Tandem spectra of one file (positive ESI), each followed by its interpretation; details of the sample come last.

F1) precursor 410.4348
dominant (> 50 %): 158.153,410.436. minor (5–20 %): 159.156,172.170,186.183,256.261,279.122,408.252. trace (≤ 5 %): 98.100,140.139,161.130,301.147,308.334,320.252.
Ion formula probably C27H56NO+. This scan alone may not settle the call. Eluted at 11.8 min.
Peak assignments: 410.436 precursor; 172.170 C10H22NO+; 158.153 C9H20NO+

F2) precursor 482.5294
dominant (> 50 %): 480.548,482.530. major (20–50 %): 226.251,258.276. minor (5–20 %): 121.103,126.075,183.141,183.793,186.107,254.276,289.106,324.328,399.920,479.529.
Unassigned. Eluted at 11.8 min.

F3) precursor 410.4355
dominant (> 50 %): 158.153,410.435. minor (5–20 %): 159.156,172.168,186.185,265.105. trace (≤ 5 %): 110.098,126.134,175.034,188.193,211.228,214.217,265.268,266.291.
Ion formula probably C27H56NO+. This scan alone may not settle the call. Eluted at 11.9 min.
Peak assignments: 410.435 precursor; 214.217 C13H28NO+ (loss of C14H28); 186.185 C11H24NO+; 158.153 C9H20NO+

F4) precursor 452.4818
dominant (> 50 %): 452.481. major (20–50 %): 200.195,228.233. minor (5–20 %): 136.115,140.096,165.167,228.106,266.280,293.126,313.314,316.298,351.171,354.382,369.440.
Ion formula probably C30H62NO+. This scan alone may not settle the call. Much of the strong signal is not assigned to this ion. Eluted at 12.1 min.

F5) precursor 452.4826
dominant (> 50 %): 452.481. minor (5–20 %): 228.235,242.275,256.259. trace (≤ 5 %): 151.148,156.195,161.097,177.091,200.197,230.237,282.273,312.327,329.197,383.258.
Ion formula probably C30H62NO+. This scan alone may not settle the call. Eluted at 12.1 min.

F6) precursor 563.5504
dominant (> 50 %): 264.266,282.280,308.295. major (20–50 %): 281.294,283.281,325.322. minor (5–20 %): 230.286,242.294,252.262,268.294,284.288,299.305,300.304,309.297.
The ion at 282.280 would be the monomer if this is a proton-bound dimer. Tentative formulas, best first: C36H71N2O2+, score 0.23. Eluted at 12.2 min.

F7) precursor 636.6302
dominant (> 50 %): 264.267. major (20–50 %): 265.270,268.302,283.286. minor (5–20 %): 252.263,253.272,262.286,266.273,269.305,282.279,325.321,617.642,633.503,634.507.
Ion formula probably C41H82NO3+. This scan alone may not settle the call. Eluted at 12.2 min.

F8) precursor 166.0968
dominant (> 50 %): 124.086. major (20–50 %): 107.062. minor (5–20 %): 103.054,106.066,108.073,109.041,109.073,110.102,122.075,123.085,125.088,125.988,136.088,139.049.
Ion C8H12N3O+, likely [M+H]+ of C8H11N3O; structure open. This scan alone may not settle the call. Eluted at 12.3 min.
Peak assignments: 124.086 C6H10N3+ (loss of C2H2O); 106.066 C7H8N+ (loss of CH4N2O)

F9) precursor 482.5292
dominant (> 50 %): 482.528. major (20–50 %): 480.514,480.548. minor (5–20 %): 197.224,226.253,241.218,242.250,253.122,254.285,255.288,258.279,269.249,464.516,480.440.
Ion formula probably C32H68NO+. This scan alone may not settle the call. Eluted at 12.3 min.

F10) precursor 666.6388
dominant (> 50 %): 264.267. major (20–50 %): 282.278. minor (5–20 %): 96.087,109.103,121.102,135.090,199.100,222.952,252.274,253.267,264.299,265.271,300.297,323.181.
A weak lead: Cer 42:1;O3, C42H83NO4, [M+H]+. Eluted at 12.4 min.
Peak assignments: 282.278 C18H36NO+; 264.267 C18H34N+; 121.102 C9H13+

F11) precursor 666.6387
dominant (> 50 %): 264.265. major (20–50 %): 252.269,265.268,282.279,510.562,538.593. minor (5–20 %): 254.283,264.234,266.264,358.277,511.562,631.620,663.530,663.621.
Ion formula probably C42H84NO4+. Eluted at 12.4 min.

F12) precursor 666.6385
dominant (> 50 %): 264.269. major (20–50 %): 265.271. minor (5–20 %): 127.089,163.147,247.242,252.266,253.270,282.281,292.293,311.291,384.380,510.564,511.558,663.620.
Likely the lipid Cer 42:1;O3 (C42H83NO4, [M+H]+). Eluted at 12.5 min.
Peak assignments: 384.380 C24H50NO2+; 264.269 C18H34N+; 247.242 C18H31+; 163.147 C12H19+

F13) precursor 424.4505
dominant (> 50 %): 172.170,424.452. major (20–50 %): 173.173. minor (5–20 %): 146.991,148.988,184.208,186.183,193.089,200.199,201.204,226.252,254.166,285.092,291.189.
Ion formula probably C28H58NO+. This scan alone may not settle the call. Eluted at 12.6 min.

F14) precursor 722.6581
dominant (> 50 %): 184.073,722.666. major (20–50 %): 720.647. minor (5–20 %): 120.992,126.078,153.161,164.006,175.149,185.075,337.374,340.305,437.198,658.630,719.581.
No confident match or formula. Eluted at 12.7 min.

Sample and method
Species: Homo sapiens
Acquired on: maXis
Sample: treatment: culture in medium at set pH; material: cystic fibrosis sputum; dose: pH 6.5; clinical group: cystic fibrosis
Data set: WinCF pH Experiment Dec 2015
Tags: Cystic Fibrosis
